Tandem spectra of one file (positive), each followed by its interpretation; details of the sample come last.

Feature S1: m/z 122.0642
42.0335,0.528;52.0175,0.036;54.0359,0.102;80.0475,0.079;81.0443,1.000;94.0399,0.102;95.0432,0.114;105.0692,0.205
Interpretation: Formula: undetermined. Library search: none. Retention 23.2 min.

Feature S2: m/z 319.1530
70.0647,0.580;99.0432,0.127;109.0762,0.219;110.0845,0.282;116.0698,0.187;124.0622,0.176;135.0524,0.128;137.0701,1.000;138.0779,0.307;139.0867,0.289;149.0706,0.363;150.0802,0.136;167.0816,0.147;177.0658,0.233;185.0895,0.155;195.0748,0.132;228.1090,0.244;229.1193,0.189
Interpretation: Low-mass fragments fit 167.0816 C8H11N2O2+, 139.0867 C7H11N2O+, 109.0762 C6H9N2+, 70.0647 C4H8N+. Formula: undetermined. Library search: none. Retention 24.6 min.

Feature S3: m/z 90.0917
43.0166,0.040;43.0529,0.034;44.0479,0.125;45.0326,0.059 (C2H5O+ (C2H7N lost));46.0650,0.062 (C2H8N+ (C2H4O lost));55.0535,0.184 (C4H7+ (H2O + NH3 lost));70.0656,0.029;72.0804,0.946 (C4H10N+ (H2O lost));73.0498,0.032;73.0640,0.244 (C4H9O+ (NH3 lost));90.0918,1.000 (precursor)
Interpretation: Tentatively Dimethylethanolamine, CN(C)CCO (C4H11NO, [M+H]+). Retention 28.7 min.
Candidates for C4H11NO [M+H]+, with the chance of each: Dimethylethanolamine, CN(C)CCO (54%) | 3-aminobutan-2-ol, CC(N)C(C)O (15%) | something else (31%)

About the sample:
Organism or sample type: Mus musculus
Mass spectrometer: Agilent 6545 series quadrupole
Time: day 0
Treatment: naive, no treatment
Strain: C57BL/6
Mouse group: A
Material: feces
Study: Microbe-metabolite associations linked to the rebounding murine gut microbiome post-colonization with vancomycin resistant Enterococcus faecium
